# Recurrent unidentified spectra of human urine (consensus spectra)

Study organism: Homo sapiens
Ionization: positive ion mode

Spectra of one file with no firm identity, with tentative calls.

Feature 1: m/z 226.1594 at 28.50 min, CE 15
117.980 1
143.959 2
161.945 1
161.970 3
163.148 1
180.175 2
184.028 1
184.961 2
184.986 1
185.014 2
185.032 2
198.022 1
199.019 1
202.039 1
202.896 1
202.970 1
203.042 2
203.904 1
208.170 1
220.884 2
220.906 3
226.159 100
Ion formula C16H20N+; adduct and structure open. A better scan would help confirm this.

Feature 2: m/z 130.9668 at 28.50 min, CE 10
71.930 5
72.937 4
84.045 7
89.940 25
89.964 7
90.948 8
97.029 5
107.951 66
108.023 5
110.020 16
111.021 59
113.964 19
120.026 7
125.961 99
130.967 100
Reads as iron adduct ion (FeC2H5NO2+).

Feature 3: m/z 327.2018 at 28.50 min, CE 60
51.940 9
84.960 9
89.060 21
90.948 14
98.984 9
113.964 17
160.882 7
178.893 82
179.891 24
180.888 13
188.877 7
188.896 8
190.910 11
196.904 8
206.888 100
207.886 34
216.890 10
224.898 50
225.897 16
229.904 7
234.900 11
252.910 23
Best ion formula, uncertain: C14H31O8+. Much of the strong signal is not assigned to this ion.

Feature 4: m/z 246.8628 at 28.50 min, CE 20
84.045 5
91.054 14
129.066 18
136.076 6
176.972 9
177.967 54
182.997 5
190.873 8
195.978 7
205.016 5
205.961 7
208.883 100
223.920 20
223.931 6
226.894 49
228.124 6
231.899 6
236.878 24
Reads as inorganic or metal-containing ion.

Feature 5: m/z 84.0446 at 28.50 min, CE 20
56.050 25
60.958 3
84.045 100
C4H6NO+; most likely C4H5NO as [M+H]+. No structure assigned.
Fragment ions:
  56.050 C3H6N+ (CO lost)
  84.045 C4H6NO+ (precursor)

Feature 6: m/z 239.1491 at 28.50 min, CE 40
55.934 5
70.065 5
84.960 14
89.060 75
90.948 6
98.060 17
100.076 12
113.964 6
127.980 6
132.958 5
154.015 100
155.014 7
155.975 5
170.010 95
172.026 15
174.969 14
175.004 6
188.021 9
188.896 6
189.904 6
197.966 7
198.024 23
Ion formula C10H23O6+; adduct and structure open. Much of the strong signal is not assigned to this ion.

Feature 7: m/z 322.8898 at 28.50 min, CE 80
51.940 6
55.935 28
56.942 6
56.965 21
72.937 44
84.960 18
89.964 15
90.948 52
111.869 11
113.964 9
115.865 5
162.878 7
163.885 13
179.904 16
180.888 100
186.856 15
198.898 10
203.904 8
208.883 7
Reads as inorganic or metal-containing ion.

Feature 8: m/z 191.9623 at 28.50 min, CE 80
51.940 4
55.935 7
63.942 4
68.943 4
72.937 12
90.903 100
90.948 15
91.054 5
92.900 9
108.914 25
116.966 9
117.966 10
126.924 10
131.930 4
Reads as inorganic or metal-containing ion.
